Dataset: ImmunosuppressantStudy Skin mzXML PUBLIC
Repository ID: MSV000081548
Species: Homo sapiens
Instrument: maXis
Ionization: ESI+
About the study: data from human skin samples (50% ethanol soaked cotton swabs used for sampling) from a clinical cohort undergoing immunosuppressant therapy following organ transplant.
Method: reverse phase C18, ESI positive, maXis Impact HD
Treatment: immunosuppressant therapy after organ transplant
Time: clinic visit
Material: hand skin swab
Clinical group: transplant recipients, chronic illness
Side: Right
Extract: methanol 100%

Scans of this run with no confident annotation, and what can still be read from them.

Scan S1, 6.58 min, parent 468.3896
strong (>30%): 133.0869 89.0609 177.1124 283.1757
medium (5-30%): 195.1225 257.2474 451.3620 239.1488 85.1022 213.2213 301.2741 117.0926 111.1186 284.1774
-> Ion C24H54NO7+, likely [M+NH4]+ of C24H50O7; structure open. Likely class: Organooxygen compounds. (p = 0.80).
Candidates for C24H50O7 [M+NH4]+, with the chance of each: Hexaethylene glycol monododecyl ether, CCCCCCCCCCCCOCCOCCOCCOCCOCCOCCO 0.38; CCCCCCCCCCC(C)OCCOCCOCCOCCOCCOCCO (in silico) 0.05; other 0.57
Peak formulas, by exact mass: 85.1022 = C6H13+; 195.1225 = C8H19O5+; 213.2213 = C14H29O+; 239.1488 = C10H23O6+; 257.2474 = C16H33O2+; 283.1757 = C12H27O7+; 451.3620 = C24H51O7+

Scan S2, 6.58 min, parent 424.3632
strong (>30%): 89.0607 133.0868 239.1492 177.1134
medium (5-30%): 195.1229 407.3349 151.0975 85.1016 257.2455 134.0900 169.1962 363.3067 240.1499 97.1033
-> [M+NH4]+ of C22H46O6; probably Laureth-5, CCCCCCCCCCCCOCCOCCOCCOCCOCCO or a near isomer. Likely class: Organooxygen compounds. (p = 0.80).
Candidates for C22H46O6 [M+NH4]+, with the chance of each: Laureth-5, CCCCCCCCCCCCOCCOCCOCCOCCOCCO 0.80; other 0.20
Peak formulas, by exact mass: 85.1016 = C6H13+; 151.0975 = C6H15O4+; 169.1962 = C12H25+; 195.1229 = C8H19O5+; 239.1492 = C10H23O6+; 407.3349 = C22H47O6+

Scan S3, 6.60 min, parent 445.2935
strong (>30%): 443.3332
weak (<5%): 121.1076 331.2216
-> Best ion formula, uncertain: C22H46KO6+. This ion alone may not settle the call. Some main peaks are unassigned, so the spectrum may be mixed.

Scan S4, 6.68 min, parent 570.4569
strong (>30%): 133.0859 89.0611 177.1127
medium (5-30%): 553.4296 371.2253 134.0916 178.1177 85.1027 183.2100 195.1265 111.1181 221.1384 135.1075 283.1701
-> Best ion formula, uncertain: C29H64NO9+. Likely class: Organooxygen compounds. (p = 0.64).
Candidates for C29H60O9 [M+NH4]+, with the chance of each: CCCCCCCCCCCCCOCCOCCOCCOCCOCCOCCOCCOCCO 0.14; other 0.86
Peak formulas, by exact mass: 133.0859 = C6H13O3+; 177.1127 = C8H17O4+; 183.2100 = C13H27+; 195.1265 = C11H17NO2+•; 221.1384 = C10H21O5+; 553.4296 = C29H61O9+

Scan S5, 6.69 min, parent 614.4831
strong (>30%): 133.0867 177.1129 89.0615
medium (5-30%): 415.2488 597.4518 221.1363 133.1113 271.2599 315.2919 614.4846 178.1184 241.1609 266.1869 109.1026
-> Composition C31H68NO10+; not identified further. A better scan would help confirm this.

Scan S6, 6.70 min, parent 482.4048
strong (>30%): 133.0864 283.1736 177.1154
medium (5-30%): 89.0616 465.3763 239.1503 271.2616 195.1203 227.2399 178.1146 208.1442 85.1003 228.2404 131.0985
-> Composition C25H56NO7+; not identified further. Likely class: Organooxygen compounds. A better scan would help confirm this. (p = 0.95).
Peak formulas, by exact mass: 85.1003 = C6H13+; 177.1154 = C11H15NO+•; 239.1503 = C10H23O6+; 283.1736 = C12H27O7+; 465.3763 = C25H53O7+

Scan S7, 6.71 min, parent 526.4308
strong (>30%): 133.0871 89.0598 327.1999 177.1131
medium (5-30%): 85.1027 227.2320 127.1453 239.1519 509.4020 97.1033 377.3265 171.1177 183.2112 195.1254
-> Best ion formula, uncertain: C27H60NO8+. A better scan would help confirm this. (p = 0.75).
Peak formulas, by exact mass: 171.1177 = C13H15+; 183.2112 = C13H27+; 239.1519 = C13H21NO3+•; 327.1999 = C14H31O8+; 377.3265 = C21H45O5+; 509.4020 = C27H57O8+

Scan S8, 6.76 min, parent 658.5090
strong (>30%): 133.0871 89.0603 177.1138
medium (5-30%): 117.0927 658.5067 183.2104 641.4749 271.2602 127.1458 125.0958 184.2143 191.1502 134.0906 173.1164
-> Best ion formula, uncertain: C33H72NO11+.

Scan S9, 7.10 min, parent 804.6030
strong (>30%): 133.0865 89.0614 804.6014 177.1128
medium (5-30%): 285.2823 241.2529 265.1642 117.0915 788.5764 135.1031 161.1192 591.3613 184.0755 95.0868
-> Best ion formula, uncertain: C40H86NO14+. (p = 0.58).
Candidates for C40H82O14 [M+NH4]+, with the chance of each: CCCCCCCCCCCCCCOCCOCCOCCOCCOCCOCCOCCOCCOCCOCCOCCOCCOCCO 0.30; other 0.70
Peak formulas, by exact mass: 117.0915 = C6H13O2+; 133.0865 = C6H13O3+; 161.1192 = C11H15N+•; 177.1128 = C8H17O4+; 184.0755 = C12H10NO+; 241.2529 = C16H33O+; 265.1642 = C12H25O6+; 591.3613 = C26H55O14+; 788.5764 = C39H82NO14+; 804.6014 = precursor

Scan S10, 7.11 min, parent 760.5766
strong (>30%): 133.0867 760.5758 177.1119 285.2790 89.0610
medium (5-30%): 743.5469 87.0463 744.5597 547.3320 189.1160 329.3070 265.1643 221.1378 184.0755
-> Ion C38H82NO13+, likely [M+NH4]+ of C38H78O13; structure open. (p = 0.75).
Candidates for C38H78O13 [M+NH4]+, with the chance of each: CCCCCCCCCCCCCCOCCOCCOCCOCCOCCOCCOCCOCCOCCOCCOCCOCCO 0.29; other 0.71
Peak formulas, by exact mass: 133.0867 = C6H13O3+; 177.1119 = C8H17O4+; 184.0755 = C12H10NO+; 189.1160 = C12H15NO+•; 221.1378 = C10H21O5+; 265.1643 = C12H25O6+; 285.2790 = C18H37O2+; 329.3070 = C20H41O3+; 547.3320 = C24H51O13+; 760.5758 = precursor

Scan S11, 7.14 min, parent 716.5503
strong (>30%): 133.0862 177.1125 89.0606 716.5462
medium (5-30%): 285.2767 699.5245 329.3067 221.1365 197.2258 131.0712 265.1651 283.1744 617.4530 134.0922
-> [M+NH4]+ of C36H74O12; a weak lead is CCCCCCCCCCCCCCOCCOCCOCCOCCOCCOCCOCCOCCOCCOCCOCCO or something close to it. Likely class: Organooxygen compounds. (p = 0.52).
Candidates for C36H74O12 [M+NH4]+, with the chance of each: CCCCCCCCCCCCCCOCCOCCOCCOCCOCCOCCOCCOCCOCCOCCOCCO 0.40; CCCCCCCCCCCCOCC(CC)OCCOCCOCCOCCOCCOCCOCCOCCOCCOCCO 0.05; other 0.55
Peak formulas, by exact mass: 89.0606 = C4H9O2+; 131.0712 = C6H11O3+; 133.0862 = C6H13O3+; 177.1125 = C8H17O4+; 197.2258 = C14H29+; 265.1651 = C12H25O6+; 283.1744 = C12H27O7+; 329.3067 = C20H41O3+; 699.5245 = C36H75O12+; 716.5462 = precursor

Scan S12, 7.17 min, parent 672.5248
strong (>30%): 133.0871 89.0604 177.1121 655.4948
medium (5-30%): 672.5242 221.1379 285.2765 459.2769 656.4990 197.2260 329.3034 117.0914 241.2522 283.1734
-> Ion C34H74NO11+, likely [M+NH4]+ of C34H70O11; structure open.

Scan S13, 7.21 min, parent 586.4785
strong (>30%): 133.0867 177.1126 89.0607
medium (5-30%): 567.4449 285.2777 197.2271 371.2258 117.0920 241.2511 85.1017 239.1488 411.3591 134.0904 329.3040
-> By mass alone: 133.0867 C6H13O3+, 117.0920 C6H13O2+, 89.0607 C4H9O2+, 85.1017 C6H13+.

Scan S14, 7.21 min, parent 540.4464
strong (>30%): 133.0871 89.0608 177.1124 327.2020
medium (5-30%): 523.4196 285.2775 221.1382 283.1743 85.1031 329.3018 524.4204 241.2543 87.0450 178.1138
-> Best ion formula, uncertain: C28H62NO8+. A better scan would help confirm this.

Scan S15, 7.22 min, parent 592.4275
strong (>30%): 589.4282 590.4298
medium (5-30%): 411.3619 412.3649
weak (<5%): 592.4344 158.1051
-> Best ion formula, uncertain: C35H59O7+. The selected precursor is its M+1 isotope peak.

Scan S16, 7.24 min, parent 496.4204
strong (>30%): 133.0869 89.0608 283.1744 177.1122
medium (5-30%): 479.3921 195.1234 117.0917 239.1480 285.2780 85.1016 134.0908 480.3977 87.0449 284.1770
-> [M+NH4]+ of C26H54O7; a weak lead is 3,6,9,12,15,18-Hexaoxadotriacontan-1-ol, CCCCCCCCCCCCCCOCCOCCOCCOCCOCCOCCO or something close to it. Likely class: Organooxygen compounds. (p = 0.56).
Candidates for C26H54O7 [M+NH4]+, with the chance of each: 3,6,9,12,15,18-Hexaoxadotriacontan-1-ol, CCCCCCCCCCCCCCOCCOCCOCCOCCOCCOCCO 0.56; other 0.44
Peak formulas, by exact mass: 85.1016 = C6H13+; 87.0449 = C4H7O2+; 117.0917 = C6H13O2+; 195.1234 = C8H19O5+; 239.1480 = C10H23O6+; 283.1744 = C12H27O7+; 479.3921 = C26H55O7+

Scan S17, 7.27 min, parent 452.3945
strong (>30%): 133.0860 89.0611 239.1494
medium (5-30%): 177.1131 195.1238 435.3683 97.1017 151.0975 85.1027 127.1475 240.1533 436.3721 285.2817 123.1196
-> Ion C24H54NO6+, likely [M+NH4]+ of C24H50O6; structure open. (p = 0.89).
Candidates for C24H50O6 [M+NH4]+, with the chance of each: CCCCCCCCCCCCCCOCCOCCOCCOCCOCCO 0.30; CCCCCCCCCCCCC(C)OCCOCCOCCOCCOCCO (in silico) 0.06; CCCCCCCCCCCC(CC)OCCOCCOCCOCCOCCO (in silico) 0.03; other 0.61
Peak formulas, by exact mass: 97.1017 = C7H13+; 127.1475 = C9H19+; 151.0975 = C6H15O4+; 195.1238 = C8H19O5+; 239.1494 = C10H23O6+; 435.3683 = C24H51O6+

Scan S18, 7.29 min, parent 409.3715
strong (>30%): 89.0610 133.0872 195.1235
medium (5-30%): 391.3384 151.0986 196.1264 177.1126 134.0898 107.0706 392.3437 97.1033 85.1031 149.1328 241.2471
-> By mass alone: 149.1328 C11H17+, 107.0706 C4H11O3+.

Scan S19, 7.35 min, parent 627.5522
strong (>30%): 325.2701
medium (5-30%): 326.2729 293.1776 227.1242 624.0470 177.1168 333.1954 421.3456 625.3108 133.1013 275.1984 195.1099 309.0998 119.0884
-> By mass alone: 133.1013 C10H13+.

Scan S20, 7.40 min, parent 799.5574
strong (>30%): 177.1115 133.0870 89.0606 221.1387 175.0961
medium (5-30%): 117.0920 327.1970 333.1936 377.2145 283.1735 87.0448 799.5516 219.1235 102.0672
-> By mass alone: 133.0870 C6H13O3+, 117.0920 C6H13O2+, 89.0606 C4H9O2+, 87.0448 C4H7O2+.

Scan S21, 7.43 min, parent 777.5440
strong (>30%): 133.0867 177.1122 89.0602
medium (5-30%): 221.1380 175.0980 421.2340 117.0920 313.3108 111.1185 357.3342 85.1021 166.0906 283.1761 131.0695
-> Best ion formula, uncertain: C45H78O8P+. This ion alone may not settle the call. (p = 0.51).
Peak formulas, by exact mass: 85.1021 = C6H13+; 117.0920 = C6H13O2+; 131.0695 = C6H11O3+; 313.3108 = C20H41O2+; 357.3342 = C22H45O3+; 421.2340 = C20H38O7P+

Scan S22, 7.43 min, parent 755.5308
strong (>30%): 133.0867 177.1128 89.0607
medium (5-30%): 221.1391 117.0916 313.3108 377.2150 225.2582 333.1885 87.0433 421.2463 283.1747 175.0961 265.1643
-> By mass alone: 133.0867 C6H13O3+, 117.0916 C6H13O2+, 89.0607 C4H9O2+, 87.0433 C4H7O2+.

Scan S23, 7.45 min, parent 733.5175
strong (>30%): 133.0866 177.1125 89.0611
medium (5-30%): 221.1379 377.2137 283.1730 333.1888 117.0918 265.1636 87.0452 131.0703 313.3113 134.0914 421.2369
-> By mass alone: 133.0866 C6H13O3+, 117.0918 C6H13O2+.

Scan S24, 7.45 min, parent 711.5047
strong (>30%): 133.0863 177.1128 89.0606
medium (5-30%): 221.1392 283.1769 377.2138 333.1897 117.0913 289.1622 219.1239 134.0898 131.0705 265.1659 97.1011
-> By mass alone: 133.0863 C6H13O3+, 117.0913 C6H13O2+, 97.1011 C7H13+, 89.0606 C4H9O2+.

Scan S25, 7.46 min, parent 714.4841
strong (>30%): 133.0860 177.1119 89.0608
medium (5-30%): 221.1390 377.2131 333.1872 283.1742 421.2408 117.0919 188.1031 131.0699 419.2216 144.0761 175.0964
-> By mass alone: 144.0761 C5H10N3O2+, 117.0919 C6H13O2+, 89.0608 C4H9O2+.

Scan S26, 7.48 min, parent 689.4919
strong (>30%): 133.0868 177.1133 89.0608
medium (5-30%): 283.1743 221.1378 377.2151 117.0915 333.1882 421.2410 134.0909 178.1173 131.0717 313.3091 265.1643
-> Best ion formula, uncertain: C39H70NaO8+. The call may need more than this one scan. (p = 0.54).
Peak formulas, by exact mass: 117.0915 = C6H13O2+; 265.1643 = C12H25O6+; 283.1743 = C12H27O7+; 313.3091 = C20H41O2+; 333.1882 = C14H30NaO7+

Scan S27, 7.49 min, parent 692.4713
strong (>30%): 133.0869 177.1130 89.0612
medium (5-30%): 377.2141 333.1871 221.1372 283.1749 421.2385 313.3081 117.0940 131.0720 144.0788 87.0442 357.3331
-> By mass alone: 133.0869 C6H13O3+, 87.0442 C4H7O2+.

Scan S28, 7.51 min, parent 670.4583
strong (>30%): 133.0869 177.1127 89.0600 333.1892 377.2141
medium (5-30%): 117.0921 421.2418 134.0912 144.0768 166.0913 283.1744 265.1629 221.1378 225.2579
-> By mass alone: 133.0869 C6H13O3+, 89.0600 C4H9O2+.

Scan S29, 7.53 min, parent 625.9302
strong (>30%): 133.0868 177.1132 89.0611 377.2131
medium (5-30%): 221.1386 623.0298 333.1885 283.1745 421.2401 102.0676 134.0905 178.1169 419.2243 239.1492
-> By mass alone: 133.0868 C6H13O3+.
